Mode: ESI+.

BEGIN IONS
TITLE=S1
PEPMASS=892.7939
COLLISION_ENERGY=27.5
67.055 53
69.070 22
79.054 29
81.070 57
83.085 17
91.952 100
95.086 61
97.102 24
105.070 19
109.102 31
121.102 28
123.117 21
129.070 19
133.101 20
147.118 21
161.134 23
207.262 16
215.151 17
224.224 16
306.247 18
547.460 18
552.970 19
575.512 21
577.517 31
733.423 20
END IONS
Small ions: 161.134 C12H17+, 147.118 C11H15+, 133.101 C10H13+, 129.070 C10H9+, 123.117 C9H15+, 121.102 C9H13+, 109.102 C8H13+, 105.070 C8H9+, 97.102 C7H13+, 95.086 C7H11+, 83.085 C6H11+, 81.070 C6H9+, 79.054 C6H7+, 69.070 C5H9+, 67.055 C5H7+. The spectrum may be mixed. tR 18.6 min.

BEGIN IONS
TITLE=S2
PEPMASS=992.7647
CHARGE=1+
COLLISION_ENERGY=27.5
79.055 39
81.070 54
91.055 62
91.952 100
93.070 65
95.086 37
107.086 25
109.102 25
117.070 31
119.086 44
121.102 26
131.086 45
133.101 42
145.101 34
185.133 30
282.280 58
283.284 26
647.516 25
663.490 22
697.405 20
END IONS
Ion formula probably C65H100NO6+. What was isolated is the M+2 isotope of that ion. tR 18.6 min.

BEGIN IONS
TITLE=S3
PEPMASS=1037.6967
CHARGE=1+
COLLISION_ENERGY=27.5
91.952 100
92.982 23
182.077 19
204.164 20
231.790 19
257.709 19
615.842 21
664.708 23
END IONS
The ion is C67H98KO6+. This ion alone may not settle the call. Much of the strong signal is not assigned to this ion. tR 18.6 min.

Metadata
Organism: Mus musculus
Acquired on: Thermo Q Exactive Orbitrap
Sample: medium: control diet; material: blood plasma; treatment: vehicle; chromatography: Reversed phase; Thermo Acclaim C30 (150 x 2.1mm,3um); sample source: Plasma; diet: ctrl
Study: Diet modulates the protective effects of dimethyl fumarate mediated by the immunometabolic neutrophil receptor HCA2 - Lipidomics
